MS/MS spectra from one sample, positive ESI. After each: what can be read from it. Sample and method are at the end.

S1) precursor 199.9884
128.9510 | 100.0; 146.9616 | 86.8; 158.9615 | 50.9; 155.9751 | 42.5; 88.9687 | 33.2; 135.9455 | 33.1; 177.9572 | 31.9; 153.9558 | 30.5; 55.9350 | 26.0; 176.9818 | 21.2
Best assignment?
Reads as inorganic or metal-containing ion. Retention time: 4 s.

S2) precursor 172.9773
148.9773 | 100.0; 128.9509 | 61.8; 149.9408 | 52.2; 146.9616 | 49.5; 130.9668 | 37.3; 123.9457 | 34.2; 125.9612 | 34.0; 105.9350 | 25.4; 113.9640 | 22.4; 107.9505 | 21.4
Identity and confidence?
Reads as inorganic or metal-containing ion. Retention time: 53 s.

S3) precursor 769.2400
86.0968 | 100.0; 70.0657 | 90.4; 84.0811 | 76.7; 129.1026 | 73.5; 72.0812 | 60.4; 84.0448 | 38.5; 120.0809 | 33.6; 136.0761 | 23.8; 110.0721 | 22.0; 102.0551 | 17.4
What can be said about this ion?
Low-mass fragments fit 120.0809 C8H10N+, 102.0551 C4H8NO2+, 86.0968 C5H12N+, 84.0811 C5H10N+, 84.0448 C4H6NO+, 72.0812 C4H10N+, 70.0657 C4H8N+. Retention time: 103 s.

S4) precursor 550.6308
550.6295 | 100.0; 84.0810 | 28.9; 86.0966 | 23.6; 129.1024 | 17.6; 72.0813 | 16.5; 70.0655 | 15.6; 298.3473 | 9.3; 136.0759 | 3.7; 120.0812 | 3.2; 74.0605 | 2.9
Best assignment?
Low-mass fragments fit 120.0812 C8H10N+, 86.0966 C5H12N+, 84.0810 C5H10N+, 74.0605 C3H8NO+, 72.0813 C4H10N+, 70.0655 C4H8N+. Retention time: 104 s.

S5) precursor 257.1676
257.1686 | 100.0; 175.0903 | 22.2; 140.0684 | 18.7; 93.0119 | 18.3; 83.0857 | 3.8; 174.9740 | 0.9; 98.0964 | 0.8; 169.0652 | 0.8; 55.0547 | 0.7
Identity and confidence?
Fragments: 175.0903 C7H15N2OS+, 83.0857 C6H11+. Likely formula C13H24N2OS ([M+H]+, ion C13H25N2OS+). Retention time: 113 s.
Structure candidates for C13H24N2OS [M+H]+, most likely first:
- ON(C(=S)NC1CCCCC1)C1CCCCC1: 9%
- OSC(=NC1CCCCC1)NC1CCCCC1 (in silico): 3%
- other: 88%

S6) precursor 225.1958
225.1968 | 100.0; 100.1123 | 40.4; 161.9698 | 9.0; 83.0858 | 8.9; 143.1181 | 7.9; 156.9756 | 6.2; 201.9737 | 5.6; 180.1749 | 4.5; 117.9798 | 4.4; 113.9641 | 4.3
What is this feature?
Neutral losses: CH3NO to 180.1749. Main product ions: 180.1749 C12H22N+, 143.1181 C7H15N2O+, 100.1123 C6H14N+, 83.0858 C6H11+. Tentatively Dicyclohexylurea, O=C(NC1CCCCC1)NC1CCCCC1 (C13H24N2O, [M+H]+). Retention time: 126 s.
Structure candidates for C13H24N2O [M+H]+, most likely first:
- Dicyclohexylurea, O=C(NC1CCCCC1)NC1CCCCC1: 61%
- other: 39%

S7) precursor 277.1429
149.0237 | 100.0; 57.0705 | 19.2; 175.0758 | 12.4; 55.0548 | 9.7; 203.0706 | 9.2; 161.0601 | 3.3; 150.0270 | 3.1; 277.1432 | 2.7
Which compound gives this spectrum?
Fragment formulas: 149.0237 C8H5O3+, 57.0705 C4H9+. Likely formula C16H20O4 ([M+H]+, ion C16H21O4+). Likely class: Benzene and substituted derivatives. Retention time: 130 s.
Structure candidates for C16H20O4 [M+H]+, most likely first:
- Phthalic acid, isobutyl 2-methylallyl ester, C=C(C)COC(=O)c1ccccc1C(=O)OCC(C)C: 9%
- C=C(C)COC(=O)c1ccccc1C(=O)OCCCC (in silico): 4%
- other: 87%

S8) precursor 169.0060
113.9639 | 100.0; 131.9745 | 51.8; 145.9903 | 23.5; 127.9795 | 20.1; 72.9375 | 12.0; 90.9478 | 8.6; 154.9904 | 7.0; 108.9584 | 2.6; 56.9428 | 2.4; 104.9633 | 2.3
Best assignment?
Reads as inorganic or metal-containing ion. Retention time: 131 s.

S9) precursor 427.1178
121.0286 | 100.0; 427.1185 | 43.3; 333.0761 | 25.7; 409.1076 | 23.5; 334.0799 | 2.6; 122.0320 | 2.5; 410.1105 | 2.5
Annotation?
Neutral losses: H2O to 409.1076. Assigned ions: 409.1076 C26H17O5+, 333.0761 C20H13O5+. Ion formula probably C26H19O6+. Retention time: 132 s.

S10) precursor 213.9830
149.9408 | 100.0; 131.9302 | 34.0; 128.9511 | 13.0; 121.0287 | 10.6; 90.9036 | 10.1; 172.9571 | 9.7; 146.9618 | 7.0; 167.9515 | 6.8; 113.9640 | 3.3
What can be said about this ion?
Reads as inorganic or metal-containing ion. Retention time: 133 s.

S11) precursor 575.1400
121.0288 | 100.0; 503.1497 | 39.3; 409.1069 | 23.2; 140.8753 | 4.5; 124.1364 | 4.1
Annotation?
Ion formula probably C27H27O14+. Retention time: 133 s.

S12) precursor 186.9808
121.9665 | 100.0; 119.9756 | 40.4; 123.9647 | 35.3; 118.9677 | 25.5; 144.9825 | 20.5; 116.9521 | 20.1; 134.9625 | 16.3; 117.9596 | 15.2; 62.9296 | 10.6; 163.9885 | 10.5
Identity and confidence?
Reads as inorganic or metal-containing ion. Retention time: 134 s.

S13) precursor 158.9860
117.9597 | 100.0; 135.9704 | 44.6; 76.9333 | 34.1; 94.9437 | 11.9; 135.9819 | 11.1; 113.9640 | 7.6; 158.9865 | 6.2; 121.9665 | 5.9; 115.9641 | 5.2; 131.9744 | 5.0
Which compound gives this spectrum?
Reads as inorganic or metal-containing ion. Retention time: 134 s.

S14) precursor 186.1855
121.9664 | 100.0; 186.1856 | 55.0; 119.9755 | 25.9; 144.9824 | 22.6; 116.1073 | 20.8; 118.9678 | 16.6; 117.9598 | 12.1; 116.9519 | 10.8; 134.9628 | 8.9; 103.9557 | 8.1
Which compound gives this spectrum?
Likely formula C11H23NO ([M+H]+, ion C11H24NO+). Much of the strong signal is not assigned to this ion. Retention time: 137 s.

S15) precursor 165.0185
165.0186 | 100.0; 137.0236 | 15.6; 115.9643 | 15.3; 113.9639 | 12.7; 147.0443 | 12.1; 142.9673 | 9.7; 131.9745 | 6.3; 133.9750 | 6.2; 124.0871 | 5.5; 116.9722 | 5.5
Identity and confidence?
Neutral losses: CO to 137.0236. Retention time: 138 s.

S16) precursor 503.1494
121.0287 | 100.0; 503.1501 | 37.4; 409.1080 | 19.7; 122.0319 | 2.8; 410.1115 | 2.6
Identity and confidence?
Likely formula C32H22O6 ([M+H]+, ion C32H23O6+). Likely class: Benzene and substituted derivatives. Retention time: 138 s.

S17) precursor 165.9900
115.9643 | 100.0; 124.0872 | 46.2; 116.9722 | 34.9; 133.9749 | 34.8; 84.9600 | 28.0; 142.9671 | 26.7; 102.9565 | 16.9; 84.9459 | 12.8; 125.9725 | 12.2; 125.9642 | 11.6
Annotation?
Reads as inorganic or metal-containing ion. Retention time: 145 s.

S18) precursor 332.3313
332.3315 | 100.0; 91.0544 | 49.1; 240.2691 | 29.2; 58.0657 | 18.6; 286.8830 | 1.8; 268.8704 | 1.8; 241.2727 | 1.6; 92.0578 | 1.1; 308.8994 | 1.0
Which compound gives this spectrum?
Peaks explained: 240.2691 C16H34N+, 91.0544 C7H7+, 58.0657 C3H8N+. [M]+ of C23H42N; probably Benzyl-dimethyl-tetradecylammonium, CCCCCCCCCCCCCC[N+](C)(C)Cc1ccccc1 or a near isomer. Likely class: Benzene and substituted derivatives. Retention time: 146 s.
Structure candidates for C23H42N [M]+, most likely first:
- Benzyl-dimethyl-tetradecylammonium, CCCCCCCCCCCCCC[N+](C)(C)Cc1ccccc1: 75%
- other: 25%

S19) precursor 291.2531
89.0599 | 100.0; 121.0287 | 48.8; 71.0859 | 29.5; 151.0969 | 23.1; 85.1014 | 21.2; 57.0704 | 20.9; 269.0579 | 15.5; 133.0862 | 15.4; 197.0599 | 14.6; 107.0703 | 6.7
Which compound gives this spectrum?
Main product ions: 151.0969 C6H15O4+, 107.0703 C4H11O3+, 85.1014 C6H13+, 71.0859 C5H11+, 57.0704 C4H9+. [M+H]+ of C16H34O4; a weak lead is 2-[2-(2-decoxyethoxy)ethoxy]ethanol, CCCCCCCCCCOCCOCCOCCO or something close to it. Likely class: Organooxygen compounds. Retention time: 147 s.
Structure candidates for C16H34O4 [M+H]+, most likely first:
- 2-[2-(2-decoxyethoxy)ethoxy]ethanol, CCCCCCCCCCOCCOCCOCCO: 32%
- 2-[2-(2-decan-2-yloxyethoxy)ethoxy]ethanol, CCCCCCCCC(C)OCCOCCOCCO: 4%
- other: 64%

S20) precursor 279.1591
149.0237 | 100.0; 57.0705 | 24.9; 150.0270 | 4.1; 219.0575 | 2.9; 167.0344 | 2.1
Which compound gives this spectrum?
Fragments: 149.0237 C8H5O3+, 57.0705 C4H9+. Likely formula C16H22O4 ([M+H]+, ion C16H23O4+). Likely class: Benzene and substituted derivatives. Retention time: 148 s.
Structure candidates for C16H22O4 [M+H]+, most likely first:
- Dibutyl phthalate, CCCCOC(=O)c1ccccc1C(=O)OCCCC: 30%
- Diisobutyl phthalate, CC(C)COC(=O)c1ccccc1C(=O)OCC(C)C: 11%
- other: 59%

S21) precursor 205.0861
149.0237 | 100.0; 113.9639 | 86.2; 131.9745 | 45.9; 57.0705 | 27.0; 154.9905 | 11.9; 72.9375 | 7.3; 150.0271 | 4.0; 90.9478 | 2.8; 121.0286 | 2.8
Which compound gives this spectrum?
Neutral losses: C4H8 to 149.0237. Assigned ions: 149.0237 C8H5O3+, 57.0705 C4H9+. [M+H-H2O]+ of C12H14O4, probably Monobutyl phthalate, CCCCOC(=O)c1ccccc1C(=O)O. Much of the strong signal is not assigned to this ion. Retention time: 149 s.

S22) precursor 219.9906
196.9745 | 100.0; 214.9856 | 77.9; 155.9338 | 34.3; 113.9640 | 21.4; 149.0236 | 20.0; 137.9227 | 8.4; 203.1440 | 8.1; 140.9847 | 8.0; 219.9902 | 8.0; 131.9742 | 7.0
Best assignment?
Reads as inorganic or metal-containing ion. Retention time: 149 s.

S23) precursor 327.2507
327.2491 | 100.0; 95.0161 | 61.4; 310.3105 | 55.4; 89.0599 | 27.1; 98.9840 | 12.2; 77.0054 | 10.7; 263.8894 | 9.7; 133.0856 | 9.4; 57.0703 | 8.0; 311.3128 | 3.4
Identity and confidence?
Low-mass fragments fit 89.0599 C4H9O2+, 57.0703 C4H9+. Retention time: 150 s.

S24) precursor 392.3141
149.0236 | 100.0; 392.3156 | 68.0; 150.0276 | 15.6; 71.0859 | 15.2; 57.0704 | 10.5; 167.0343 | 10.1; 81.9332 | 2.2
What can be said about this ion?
Low-mass fragments fit 71.0859 C5H11+, 57.0704 C4H9+. Retention time: 150 s.

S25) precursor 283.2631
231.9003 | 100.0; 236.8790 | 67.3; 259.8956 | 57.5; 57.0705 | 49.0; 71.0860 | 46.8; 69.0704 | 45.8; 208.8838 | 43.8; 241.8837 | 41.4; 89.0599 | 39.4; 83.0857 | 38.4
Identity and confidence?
Fragment formulas: 83.0857 C6H11+, 71.0860 C5H11+, 69.0704 C5H9+, 57.0705 C4H9+. Ion formula probably C18H35O2+. Retention time: 151 s.

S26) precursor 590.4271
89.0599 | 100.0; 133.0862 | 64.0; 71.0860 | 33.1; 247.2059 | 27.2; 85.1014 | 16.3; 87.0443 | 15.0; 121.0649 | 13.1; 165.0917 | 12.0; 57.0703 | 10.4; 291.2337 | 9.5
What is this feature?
[M+NH4]+ of C31H56O9; a weak lead is CCCCCCCCCc1ccc(OCCOCCOCCOCCOCCOCCOCCOCCO)cc1 or something close to it. Retention time: 152 s.
Structure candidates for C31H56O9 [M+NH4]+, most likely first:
- CCCCCCCCCc1ccc(OCCOCCOCCOCCOCCOCCOCCOCCO)cc1: 41%
- CCCCCCC(C)(C)c1ccc(OCCOCCOCCOCCOCCOCCOCCOCCO)cc1: 7%
- CCC(C)CCC(CC)c1ccc(OCCOCCOCCOCCOCCOCCOCCOCCO)cc1: 3%
- other: 49%

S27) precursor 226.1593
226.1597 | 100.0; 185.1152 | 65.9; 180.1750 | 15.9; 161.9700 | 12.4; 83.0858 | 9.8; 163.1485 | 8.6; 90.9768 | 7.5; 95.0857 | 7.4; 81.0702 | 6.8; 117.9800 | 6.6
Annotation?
Low-mass fragments fit 95.0857 C7H11+, 81.0702 C6H9+. Retention time: 152 s.

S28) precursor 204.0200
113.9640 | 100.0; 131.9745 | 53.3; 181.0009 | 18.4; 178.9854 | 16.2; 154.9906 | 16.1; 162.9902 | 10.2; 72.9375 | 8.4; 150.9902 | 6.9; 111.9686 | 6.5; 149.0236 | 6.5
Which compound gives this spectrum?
Reads as inorganic or metal-containing ion. Retention time: 154 s.

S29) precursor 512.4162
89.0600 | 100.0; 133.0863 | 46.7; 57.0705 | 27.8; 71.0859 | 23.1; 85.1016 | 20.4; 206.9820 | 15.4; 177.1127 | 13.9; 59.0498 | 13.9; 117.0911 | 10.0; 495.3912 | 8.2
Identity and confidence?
Fragments: 133.0863 C6H13O3+, 89.0600 C4H9O2+, 57.0705 C4H9+. [M+NH4]+ of C26H54O8; a weak lead is Dodecylheptaglycol, CCCCCCCCCCCCOCCOCCOCCOCCOCCOCCOCCO or something close to it. Likely class: Organooxygen compounds. Retention time: 156 s.
Structure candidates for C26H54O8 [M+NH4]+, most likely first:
- Dodecylheptaglycol, CCCCCCCCCCCCOCCOCCOCCOCCOCCOCCOCCO: 52%
- other: 48%

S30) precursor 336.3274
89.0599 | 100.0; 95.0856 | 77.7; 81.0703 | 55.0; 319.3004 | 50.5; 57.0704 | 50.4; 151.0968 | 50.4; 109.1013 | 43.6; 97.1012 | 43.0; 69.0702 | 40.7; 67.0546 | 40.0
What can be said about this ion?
Neutral losses: NH3 to 319.3004. Peaks explained: 319.3004 C22H39O+, 95.0856 C7H11+, 81.0703 C6H9+. Ion formula probably C22H42NO+. Retention time: 157 s.

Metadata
Instrument: Q Exactive
This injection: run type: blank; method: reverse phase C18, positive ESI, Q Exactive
Study: ABX 3D Mouse Plates 1-16
Accession: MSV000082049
